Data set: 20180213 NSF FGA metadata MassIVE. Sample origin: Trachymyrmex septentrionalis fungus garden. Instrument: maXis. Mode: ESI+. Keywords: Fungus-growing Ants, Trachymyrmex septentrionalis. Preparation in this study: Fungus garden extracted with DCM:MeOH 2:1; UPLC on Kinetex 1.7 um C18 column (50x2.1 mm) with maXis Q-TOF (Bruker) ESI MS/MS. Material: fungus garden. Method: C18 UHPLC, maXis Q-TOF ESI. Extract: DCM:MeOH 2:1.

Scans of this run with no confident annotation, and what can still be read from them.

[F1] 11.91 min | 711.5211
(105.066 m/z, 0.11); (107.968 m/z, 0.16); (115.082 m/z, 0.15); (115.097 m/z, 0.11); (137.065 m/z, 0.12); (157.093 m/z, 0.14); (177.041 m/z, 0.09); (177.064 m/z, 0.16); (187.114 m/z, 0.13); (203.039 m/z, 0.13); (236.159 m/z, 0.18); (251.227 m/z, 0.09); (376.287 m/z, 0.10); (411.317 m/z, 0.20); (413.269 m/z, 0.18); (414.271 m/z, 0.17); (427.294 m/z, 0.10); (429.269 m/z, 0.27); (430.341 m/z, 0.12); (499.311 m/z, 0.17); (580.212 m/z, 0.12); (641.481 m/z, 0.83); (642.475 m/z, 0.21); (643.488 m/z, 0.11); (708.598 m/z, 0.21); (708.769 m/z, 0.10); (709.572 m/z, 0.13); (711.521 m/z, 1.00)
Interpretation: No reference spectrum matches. Formula: undetermined. Low-mass fragments fit 115.097 C4H11N4+.

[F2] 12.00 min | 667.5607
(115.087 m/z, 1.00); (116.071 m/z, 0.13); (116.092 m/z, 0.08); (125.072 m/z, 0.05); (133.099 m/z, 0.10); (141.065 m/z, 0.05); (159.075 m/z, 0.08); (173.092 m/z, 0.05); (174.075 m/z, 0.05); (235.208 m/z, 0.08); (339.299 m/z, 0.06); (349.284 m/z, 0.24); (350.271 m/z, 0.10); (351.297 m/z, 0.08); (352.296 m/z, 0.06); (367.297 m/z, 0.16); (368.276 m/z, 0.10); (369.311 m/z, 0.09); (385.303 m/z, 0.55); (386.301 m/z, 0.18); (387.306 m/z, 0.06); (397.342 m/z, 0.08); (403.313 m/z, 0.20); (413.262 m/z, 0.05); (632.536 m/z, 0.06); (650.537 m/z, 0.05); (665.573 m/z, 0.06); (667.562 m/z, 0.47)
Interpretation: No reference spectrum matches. Formula: undetermined. Low-mass fragments fit 116.071 C5H10NO2+, 115.087 C5H11N2O+.

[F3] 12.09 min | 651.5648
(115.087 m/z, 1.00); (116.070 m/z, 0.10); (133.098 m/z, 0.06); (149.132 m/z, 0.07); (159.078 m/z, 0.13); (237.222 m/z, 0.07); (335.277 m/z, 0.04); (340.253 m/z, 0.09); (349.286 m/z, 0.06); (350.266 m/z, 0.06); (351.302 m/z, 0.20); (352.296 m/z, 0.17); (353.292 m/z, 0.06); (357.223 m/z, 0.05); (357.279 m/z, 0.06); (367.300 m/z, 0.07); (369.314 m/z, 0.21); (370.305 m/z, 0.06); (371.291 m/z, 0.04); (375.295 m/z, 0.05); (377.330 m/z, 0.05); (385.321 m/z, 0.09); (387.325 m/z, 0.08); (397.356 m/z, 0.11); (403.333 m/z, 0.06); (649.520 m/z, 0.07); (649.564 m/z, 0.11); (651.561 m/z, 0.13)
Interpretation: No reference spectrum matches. Formula: undetermined. Low-mass fragments fit 116.070 C5H10NO2+, 115.087 C5H11N2O+.

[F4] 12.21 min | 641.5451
(95.088 m/z, 0.06); (109.102 m/z, 0.05); (115.088 m/z, 1.00); (116.072 m/z, 0.21); (133.098 m/z, 0.25); (141.068 m/z, 0.07); (159.077 m/z, 0.13); (174.078 m/z, 0.07); (225.222 m/z, 0.06) [C15H29O+]; (235.206 m/z, 0.09) [C16H27O+]; (239.237 m/z, 0.08) [C16H31O+]; (242.250 m/z, 0.04); (252.233 m/z, 0.05) [C16H30NO+]; (308.290 m/z, 0.06); (322.277 m/z, 0.05); (339.298 m/z, 0.09) [C20H39N2O2+]; (349.286 m/z, 0.27); (350.272 m/z, 0.10); (367.296 m/z, 0.21) [C21H39N2O3+]; (368.282 m/z, 0.19) [C21H38NO4+]; (371.326 m/z, 0.12) [C21H43N2O3+]; (385.308 m/z, 0.52) [C21H41N2O4+]; (386.299 m/z, 0.16); (403.315 m/z, 0.24) [C21H43N2O5+]; (404.320 m/z, 0.10); (605.520 m/z, 0.06) [C37H69N2O4+]; (639.537 m/z, 0.05); (641.548 m/z, 0.38) [C37H73N2O6+ precursor]
Interpretation: Likely formula C37H72N2O6 ([M+H]+, ion C37H73N2O6+). Likely class: Carboxylic acids and derivatives.

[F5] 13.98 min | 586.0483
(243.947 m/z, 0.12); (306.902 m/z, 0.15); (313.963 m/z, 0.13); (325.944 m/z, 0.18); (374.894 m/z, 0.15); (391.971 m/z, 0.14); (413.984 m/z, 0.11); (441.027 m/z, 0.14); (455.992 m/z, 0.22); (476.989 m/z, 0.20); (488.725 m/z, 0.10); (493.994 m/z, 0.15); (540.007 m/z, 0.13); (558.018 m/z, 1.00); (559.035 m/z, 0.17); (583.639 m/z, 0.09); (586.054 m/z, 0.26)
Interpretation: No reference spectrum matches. Formula: undetermined. Losses from the precursor: HCN to 559.035, C2H4 to 558.018, C2H6O to 540.007.
